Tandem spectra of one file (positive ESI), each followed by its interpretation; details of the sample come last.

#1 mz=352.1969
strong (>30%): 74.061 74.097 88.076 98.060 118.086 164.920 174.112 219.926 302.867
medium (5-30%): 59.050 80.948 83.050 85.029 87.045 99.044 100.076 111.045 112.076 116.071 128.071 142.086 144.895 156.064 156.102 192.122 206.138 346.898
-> Ion C15H30NO8+, likely [M+H]+ of C15H29NO8; structure open. Retention time: 53 s.
Peak formulas, by exact mass: m/z 59.050 C3H7O+; m/z 74.061 C3H8NO+; m/z 74.097 C4H12N+; m/z 83.050 C5H7O+; m/z 85.029 C4H5O2+; m/z 87.045 C4H7O2+; m/z 88.076 C4H10NO+; m/z 98.060 C5H8NO+; m/z 99.044 C5H7O2+; m/z 100.076 C5H10NO+; m/z 111.045 C6H7O2+; m/z 112.076 C6H10NO+; m/z 116.071 C5H10NO2+; m/z 118.086 C5H12NO2+; m/z 128.071 C6H10NO2+; m/z 142.086 C7H12NO2+; m/z 156.102 C8H14NO2+; m/z 174.112 C8H16NO3+
Chance of each structure for C15H29NO8 [M+H]+: COC1OC(C)C(OC2OC(C)C(O)C(O)C2O)C(N(C)C)C1O (in silico), p=0.10; COC1OC(C)C(O)C(O)C1OC1OC(C)C(O)C(N(C)C)C1O (in silico), p=0.03; none of these, p=0.87

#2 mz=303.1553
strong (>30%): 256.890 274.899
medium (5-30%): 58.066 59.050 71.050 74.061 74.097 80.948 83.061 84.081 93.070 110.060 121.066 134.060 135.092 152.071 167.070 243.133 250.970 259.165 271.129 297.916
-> Losses from the precursor: CH4O to 271.129, CO2 to 259.165. Small ions: 135.092 C8H11N2+, 121.066 C8H9O+, 110.060 C6H8NO+, 93.070 C7H9+, 84.081 C5H10N+, 83.061 C4H7N2+, 74.097 C4H12N+, 74.061 C3H8NO+. No confident formula. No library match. Retention time: 54 s.

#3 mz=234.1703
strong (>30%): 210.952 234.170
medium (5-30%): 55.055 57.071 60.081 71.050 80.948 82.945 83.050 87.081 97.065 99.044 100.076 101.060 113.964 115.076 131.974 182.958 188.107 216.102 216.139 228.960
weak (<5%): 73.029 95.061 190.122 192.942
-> Ion formula probably C11H24NO4+. A better scan would help confirm this. Retention time: 50 s.

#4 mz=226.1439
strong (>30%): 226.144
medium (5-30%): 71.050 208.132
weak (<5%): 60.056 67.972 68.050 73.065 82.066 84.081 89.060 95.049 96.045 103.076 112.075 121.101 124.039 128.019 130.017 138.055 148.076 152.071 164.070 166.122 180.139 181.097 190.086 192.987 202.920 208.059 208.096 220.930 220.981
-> Ion C12H20NO3+, likely [M+H]+ of C12H19NO3; structure open. Retention time: 55 s.
Peak formulas, by exact mass: m/z 68.050 C4H6N+; m/z 71.050 C4H7O+; m/z 73.065 C4H9O+; m/z 82.066 C5H8N+; m/z 84.081 C5H10N+; m/z 95.049 C6H7O+; m/z 96.045 C5H6NO+; m/z 103.076 C5H11O2+; m/z 112.075 C6H10NO+; m/z 121.101 C9H13+; m/z 124.039 C6H6NO2+; m/z 138.055 C7H8NO2+ (loss of C5H12O); m/z 148.076 C9H10NO+ (loss of C3H10O2); m/z 152.071 C8H10NO2+ (loss of C4H10O); m/z 166.122 C10H16NO+ (loss of C2H4O2); m/z 180.139 C11H18NO+ (loss of CH2O2); m/z 226.144 C12H20NO3+ (precursor)

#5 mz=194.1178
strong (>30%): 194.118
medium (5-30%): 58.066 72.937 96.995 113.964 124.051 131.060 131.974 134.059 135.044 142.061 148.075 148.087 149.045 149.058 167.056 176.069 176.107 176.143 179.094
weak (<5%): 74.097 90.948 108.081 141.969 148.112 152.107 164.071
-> Ion formula probably C11H16NO2+. Retention time: 56 s.

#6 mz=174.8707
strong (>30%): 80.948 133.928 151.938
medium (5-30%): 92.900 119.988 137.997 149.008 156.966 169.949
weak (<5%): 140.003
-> Likely inorganic or metal-containing ion. Retention time: 46 s.

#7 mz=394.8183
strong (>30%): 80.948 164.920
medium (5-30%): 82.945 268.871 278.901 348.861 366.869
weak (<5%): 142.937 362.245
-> Likely inorganic or metal-containing ion. Retention time: 46 s.

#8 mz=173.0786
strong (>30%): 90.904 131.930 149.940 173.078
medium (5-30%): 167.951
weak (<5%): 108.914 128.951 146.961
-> Ion formula probably C6H14NaO4+. Much of the strong signal is not assigned to this ion. Retention time: 56 s.

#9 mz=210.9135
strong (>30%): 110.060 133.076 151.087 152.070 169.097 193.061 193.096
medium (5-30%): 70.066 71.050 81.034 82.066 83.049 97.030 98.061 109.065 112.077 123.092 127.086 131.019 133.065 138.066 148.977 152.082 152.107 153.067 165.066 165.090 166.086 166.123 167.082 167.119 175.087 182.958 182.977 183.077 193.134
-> No confident formula. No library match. Retention time: 49 s.

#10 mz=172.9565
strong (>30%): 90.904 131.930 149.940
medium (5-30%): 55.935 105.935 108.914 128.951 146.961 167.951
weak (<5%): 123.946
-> Likely inorganic or metal-containing ion. Retention time: 54 s.

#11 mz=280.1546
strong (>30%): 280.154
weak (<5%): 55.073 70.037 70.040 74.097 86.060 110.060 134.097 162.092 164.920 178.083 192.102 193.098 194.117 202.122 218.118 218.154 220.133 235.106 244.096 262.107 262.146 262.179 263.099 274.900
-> Ion formula probably C15H22NO4+. Retention time: 58 s.

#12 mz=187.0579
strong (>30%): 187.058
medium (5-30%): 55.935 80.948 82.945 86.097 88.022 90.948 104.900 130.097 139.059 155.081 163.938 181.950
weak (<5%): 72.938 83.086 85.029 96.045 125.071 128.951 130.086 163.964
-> Small ions: 96.045 C5H6NO+. No confident formula. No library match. Retention time: 50 s.

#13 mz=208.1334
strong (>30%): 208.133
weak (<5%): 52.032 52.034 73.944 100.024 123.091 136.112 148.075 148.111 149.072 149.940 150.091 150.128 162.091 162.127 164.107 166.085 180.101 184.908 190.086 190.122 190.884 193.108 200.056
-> Ion formula C12H18NO2+; adduct and structure open. A better scan would help confirm this. Retention time: 55 s.

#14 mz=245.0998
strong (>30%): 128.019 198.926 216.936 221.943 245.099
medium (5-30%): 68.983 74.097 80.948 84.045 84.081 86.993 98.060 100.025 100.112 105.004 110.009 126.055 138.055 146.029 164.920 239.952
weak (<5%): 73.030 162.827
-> Small ions: 138.055 C7H8NO2+, 126.055 C6H8NO2+, 98.060 C5H8NO+, 84.081 C5H10N+, 84.045 C4H6NO+. No confident formula. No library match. Retention time: 54 s.

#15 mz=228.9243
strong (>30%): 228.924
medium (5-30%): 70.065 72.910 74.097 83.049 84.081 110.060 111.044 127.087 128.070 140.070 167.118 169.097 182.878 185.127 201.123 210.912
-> Likely inorganic or metal-containing ion. A better scan would help confirm this. Retention time: 52 s.

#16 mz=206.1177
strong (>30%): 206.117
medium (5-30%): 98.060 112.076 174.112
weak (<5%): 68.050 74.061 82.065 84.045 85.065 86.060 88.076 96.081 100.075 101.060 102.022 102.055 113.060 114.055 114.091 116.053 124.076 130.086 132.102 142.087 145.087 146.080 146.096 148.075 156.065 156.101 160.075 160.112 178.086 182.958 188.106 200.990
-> Ion formula probably C12H16NO2+. Retention time: 58 s.
Peak formulas, by exact mass: m/z 68.050 C4H6N+; m/z 74.061 C3H8NO+; m/z 82.065 C5H8N+; m/z 84.045 C4H6NO+; m/z 85.065 C5H9O+; m/z 86.060 C4H8NO+; m/z 88.076 C4H10NO+; m/z 96.081 C6H10N+; m/z 98.060 C5H8NO+; m/z 100.075 C5H10NO+; m/z 101.060 C5H9O2+; m/z 102.055 C4H8NO2+; m/z 112.076 C6H10NO+ (loss of C6H6O); m/z 113.060 C6H9O2+ (loss of C6H7N); m/z 114.055 C5H8NO2+ (loss of C7H8); m/z 114.091 C6H12NO+ (loss of C6H4O); m/z 124.076 C7H10NO+ (loss of C5H6O); m/z 130.086 C6H12NO2+ (loss of C6H4); m/z 142.087 C7H12NO2+ (loss of C5H4); m/z 146.096 C10H12N+ (loss of C2H4O2); m/z 160.112 C11H14N+ (loss of CH2O2); m/z 206.117 C12H16NO2+ (precursor)

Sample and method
Source given for the study: environmental samples
Mass spectrometer: Q Exactive
Preparation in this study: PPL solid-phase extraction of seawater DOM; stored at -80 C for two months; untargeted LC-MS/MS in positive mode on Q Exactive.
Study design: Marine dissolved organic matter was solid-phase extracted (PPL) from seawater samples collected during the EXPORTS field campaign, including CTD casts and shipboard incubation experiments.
Sample metadata: setting: CTD cast seawater; material: seawater dissolved organic matter (PPL extract); method: LC-MS/MS positive mode, Q Exactive
Study: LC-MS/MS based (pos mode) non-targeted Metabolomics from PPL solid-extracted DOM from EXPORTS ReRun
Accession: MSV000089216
